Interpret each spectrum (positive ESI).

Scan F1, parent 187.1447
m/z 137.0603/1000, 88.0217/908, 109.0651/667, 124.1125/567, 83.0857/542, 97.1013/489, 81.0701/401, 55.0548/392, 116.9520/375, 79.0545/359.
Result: Tentative composition C9H19N2O2+. This ion alone may not settle the call. (p = 0.75). Retention 135 s.
Annotated peaks: m/z 55.0548 C4H7+ (C5H12N2O2 lost) | m/z 79.0545 C6H7+ (C3H12N2O2 lost) | m/z 81.0701 C6H9+ (C3H10N2O2 lost) | m/z 83.0857 C6H11+ (C3H8N2O2 lost) | m/z 97.1013 C7H13+ (C2H6N2O2 lost) | m/z 109.0651 C7H9O+ (C2H10N2O lost) | m/z 124.1125 C8H14N+ (CH5NO2 lost)

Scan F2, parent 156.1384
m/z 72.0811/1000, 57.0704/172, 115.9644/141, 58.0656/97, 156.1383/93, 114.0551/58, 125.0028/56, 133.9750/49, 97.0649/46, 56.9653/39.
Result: C9H18NO+; most likely C9H17NO as [M+H]+. No structure assigned. (p = 0.80). Retention 179 s.
Annotated peaks: m/z 57.0704 C4H9+ (C5H9NO lost) | m/z 58.0656 C3H8N+ (C6H10O lost) | m/z 72.0811 C4H10N+ (C5H8O lost) | m/z 97.0649 C6H9O+ (C3H9N lost) | m/z 156.1383 C9H18NO+ precursor

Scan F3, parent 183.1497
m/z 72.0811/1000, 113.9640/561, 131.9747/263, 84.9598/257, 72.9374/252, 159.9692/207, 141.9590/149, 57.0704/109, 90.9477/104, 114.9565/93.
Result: C10H19N2O+; most likely C10H18N2O as [M+H]+. No structure assigned. Some main peaks are unassigned, so the spectrum may be mixed. Retention 182 s.

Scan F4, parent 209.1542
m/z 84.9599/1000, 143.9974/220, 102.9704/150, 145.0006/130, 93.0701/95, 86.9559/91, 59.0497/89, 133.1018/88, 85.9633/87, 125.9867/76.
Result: Ion formula C13H21O2+; adduct and structure open. This scan alone may not settle the call. Some main peaks are unassigned, so the spectrum may be mixed. Retention 202 s.

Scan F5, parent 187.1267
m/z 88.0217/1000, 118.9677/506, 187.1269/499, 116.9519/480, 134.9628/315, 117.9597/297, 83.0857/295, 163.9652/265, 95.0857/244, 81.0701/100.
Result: Tentative composition C9H19N2S+. The call may need more than this one scan. Retention 212 s.

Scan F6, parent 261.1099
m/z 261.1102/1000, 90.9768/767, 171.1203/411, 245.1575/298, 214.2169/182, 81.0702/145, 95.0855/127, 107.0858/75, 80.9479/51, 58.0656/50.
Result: Tentative composition C13H18NaO4+. This ion alone may not settle the call. Some main peaks are unassigned, so the spectrum may be mixed. Retention 227 s.

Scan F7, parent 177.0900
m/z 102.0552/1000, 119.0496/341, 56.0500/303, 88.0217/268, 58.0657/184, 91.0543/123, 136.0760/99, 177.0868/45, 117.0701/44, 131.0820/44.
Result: C6H13N2O4+; most likely C6H12N2O4 as [M+H]+. No structure assigned. Class: Carboxylic acids and derivatives. (p = 0.88). Retention 228 s.
Possible structures for C6H12N2O4 [M+H]+ (probability): Ethylenediaminediacetic acid, O=C(O)CNCCNCC(=O)O: 0.23 | something else: 0.77
Annotated peaks: m/z 56.0500 C3H6N+ (C3H7NO4 lost) | m/z 58.0657 C3H8N+ (C3H5NO4 lost) | m/z 102.0552 C4H8NO2+ (C2H5NO2 lost) | m/z 131.0820 C5H11N2O2+ (CH2O2 lost) | m/z 177.0868 C6H13N2O4+ precursor

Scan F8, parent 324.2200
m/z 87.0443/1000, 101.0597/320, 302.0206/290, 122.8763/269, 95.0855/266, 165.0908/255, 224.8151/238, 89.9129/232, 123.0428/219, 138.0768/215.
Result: Fragments with one fitting formula: 101.0597 C5H9O2+, 95.0855 C7H11+, 87.0443 C4H7O2+. Retention 229 s.

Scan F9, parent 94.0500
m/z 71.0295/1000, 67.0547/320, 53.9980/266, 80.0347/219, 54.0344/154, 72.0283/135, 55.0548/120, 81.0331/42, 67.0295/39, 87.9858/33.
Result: Unassigned. Retention 231 s.

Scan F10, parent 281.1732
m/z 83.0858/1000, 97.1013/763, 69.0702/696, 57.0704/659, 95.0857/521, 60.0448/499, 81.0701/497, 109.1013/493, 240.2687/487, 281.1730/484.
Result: Tentative composition C14H26NaO4+. This ion alone may not settle the call. (p = 0.88). Retention 278 s.
Annotated peaks: m/z 57.0704 C4H9+ | m/z 69.0702 C5H9+ | m/z 81.0701 C6H9+ | m/z 83.0858 C6H11+ (C8H15NaO4 lost) | m/z 95.0857 C7H11+ (C7H15NaO4 lost) | m/z 97.1013 C7H13+ (C7H13NaO4 lost) | m/z 109.1013 C8H13+ (C6H13NaO4 lost) | m/z 281.1730 C14H26NaO4+ precursor

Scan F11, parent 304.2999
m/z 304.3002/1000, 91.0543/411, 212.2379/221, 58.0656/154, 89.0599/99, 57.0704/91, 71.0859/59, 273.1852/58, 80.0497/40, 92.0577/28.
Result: [M]+ of C21H38N; probably Benzododecinium, CCCCCCCCCCCC[N+](C)(C)Cc1ccccc1 or a near isomer. Class: Benzene and substituted derivatives. (p = 0.88). Retention 321 s.
Possible structures for C21H38N [M]+ (probability): Benzododecinium, CCCCCCCCCCCC[N+](C)(C)Cc1ccccc1: 0.88 | something else: 0.12
Annotated peaks: m/z 57.0704 C4H9+ | m/z 58.0656 C3H8N+ | m/z 71.0859 C5H11+ | m/z 80.0497 C5H6N+ | m/z 91.0543 C7H7+ | m/z 212.2379 C14H30N+ (C7H8 lost) | m/z 304.3002 C21H38N+ precursor

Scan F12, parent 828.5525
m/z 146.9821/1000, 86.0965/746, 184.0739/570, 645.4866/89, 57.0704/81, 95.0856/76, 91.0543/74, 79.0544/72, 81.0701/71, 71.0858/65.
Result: C46H80NNaO8P+; most likely C46H80NO8P as [M+Na]+. No structure assigned. Class: Glycerophospholipids. (p = 0.84). Retention 333 s.
Annotated peaks: m/z 57.0704 C4H9+ | m/z 71.0858 C5H11+ | m/z 79.0544 C6H7+ | m/z 81.0701 C6H9+ | m/z 86.0965 C5H12N+ | m/z 91.0543 C7H7+ | m/z 95.0856 C7H11+ | m/z 146.9821 C2H5NaO4P+

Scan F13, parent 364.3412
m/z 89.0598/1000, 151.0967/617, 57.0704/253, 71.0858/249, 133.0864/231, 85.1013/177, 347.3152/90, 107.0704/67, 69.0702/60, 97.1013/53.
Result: Tentatively 2-[2-(2-tetradecoxyethoxy)ethoxy]ethanol, CCCCCCCCCCCCCCOCCOCCOCCO or a related isomer (C20H42O4, [M+NH4]+). Class: Organooxygen compounds. (p = 0.58). Retention 342 s.
Possible structures for C20H42O4 [M+NH4]+ (probability): 2-[2-(2-tetradecoxyethoxy)ethoxy]ethanol, CCCCCCCCCCCCCCOCCOCCOCCO: 0.58 | something else: 0.42
Annotated peaks: m/z 57.0704 C4H9+ | m/z 69.0702 C5H9+ | m/z 71.0858 C5H11+ | m/z 85.1013 C6H13+ | m/z 97.1013 C7H13+ | m/z 107.0704 C4H11O3+ | m/z 151.0967 C6H15O4+ | m/z 347.3152 C20H43O4+ (NH3 lost)

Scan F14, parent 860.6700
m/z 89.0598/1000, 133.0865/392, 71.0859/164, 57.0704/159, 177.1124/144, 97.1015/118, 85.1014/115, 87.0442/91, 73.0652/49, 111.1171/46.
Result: Tentatively CCCCCCCCCCCCCCCCCCOCCOCCOCCOCCOCCOCCOCCOCCOCCOCCOCCOCCOCCO or a related isomer (C44H90O14, [M+NH4]+). Class: Organooxygen compounds. (p = 0.58). Retention 368 s.
Possible structures for C44H90O14 [M+NH4]+ (probability): CCCCCCCCCCCCCCCCCCOCCOCCOCCOCCOCCOCCOCCOCCOCCOCCOCCOCCOCCO: 0.58 | something else: 0.42
Annotated peaks: m/z 57.0704 C4H9+ | m/z 71.0859 C5H11+ | m/z 73.0652 C4H9O+ | m/z 85.1014 C6H13+ | m/z 87.0442 C4H7O2+ | m/z 89.0598 C4H9O2+ | m/z 97.1015 C7H13+ | m/z 111.1171 C8H15+ | m/z 133.0865 C6H13O3+ | m/z 177.1124 C8H17O4+

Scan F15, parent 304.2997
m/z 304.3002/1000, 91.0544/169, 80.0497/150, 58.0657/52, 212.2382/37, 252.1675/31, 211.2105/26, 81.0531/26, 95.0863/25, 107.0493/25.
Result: Tentatively Benzododecinium, CCCCCCCCCCCC[N+](C)(C)Cc1ccccc1 or a related isomer (C21H38N, [M]+). (p = 0.67). Retention 373 s.
Possible structures for C21H38N [M]+ (probability): Benzododecinium, CCCCCCCCCCCC[N+](C)(C)Cc1ccccc1: 0.33 | Cetylpyridinium, CCCCCCCCCCCCCCCC[n+]1ccccc1: 0.06 | something else: 0.61
Annotated peaks: m/z 58.0657 C3H8N+ | m/z 80.0497 C5H6N+ | m/z 91.0544 C7H7+ | m/z 95.0863 C7H11+ | m/z 212.2382 C14H30N+ (C7H8 lost) | m/z 304.3002 C21H38N+ precursor

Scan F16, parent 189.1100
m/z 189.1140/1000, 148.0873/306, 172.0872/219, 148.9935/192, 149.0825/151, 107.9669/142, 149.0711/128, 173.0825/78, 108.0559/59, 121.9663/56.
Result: Fragments with one fitting formula: 108.0559 C5H6N3+. Retention 381 s.

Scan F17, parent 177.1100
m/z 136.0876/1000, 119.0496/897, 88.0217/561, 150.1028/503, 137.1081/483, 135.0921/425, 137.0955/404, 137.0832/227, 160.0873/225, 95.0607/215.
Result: Fragments with one fitting formula: 95.0607 C5H7N2+. Retention 398 s.

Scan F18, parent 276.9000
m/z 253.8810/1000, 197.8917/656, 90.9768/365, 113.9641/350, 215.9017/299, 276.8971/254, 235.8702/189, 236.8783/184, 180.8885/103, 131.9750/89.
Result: Likely inorganic or metal-containing ion. (p = 0.80). Retention 476 s.

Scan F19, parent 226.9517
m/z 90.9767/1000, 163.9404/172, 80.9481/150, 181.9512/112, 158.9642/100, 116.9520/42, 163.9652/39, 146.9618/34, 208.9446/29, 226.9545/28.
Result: Likely inorganic or metal-containing ion. (p = 0.80). Retention 507 s.

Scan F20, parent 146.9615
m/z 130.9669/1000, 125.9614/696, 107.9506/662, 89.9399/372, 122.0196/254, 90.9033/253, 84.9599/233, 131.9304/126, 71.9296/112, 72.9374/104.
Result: Likely inorganic or metal-containing ion. (p = 0.80). Retention 514 s.

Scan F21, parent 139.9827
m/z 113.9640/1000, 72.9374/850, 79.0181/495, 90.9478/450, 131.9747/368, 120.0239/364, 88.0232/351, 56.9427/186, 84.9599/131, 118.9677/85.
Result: Likely inorganic or metal-containing ion. (p = 0.80). Retention 537 s.

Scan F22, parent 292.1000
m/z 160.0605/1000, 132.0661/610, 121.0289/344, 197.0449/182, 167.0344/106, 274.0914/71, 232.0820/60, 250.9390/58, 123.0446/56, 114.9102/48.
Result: Fragments with one fitting formula: 132.0661 C5H10NO3+, 123.0446 C7H7O2+. Tentative formulas, best first: C9H19NNaO8+ 0.23. Retention 540 s.

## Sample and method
Organism: Mus musculus
Instrument: Q Exactive
Time: 10 weeks
Material: blood plasma
Dataset: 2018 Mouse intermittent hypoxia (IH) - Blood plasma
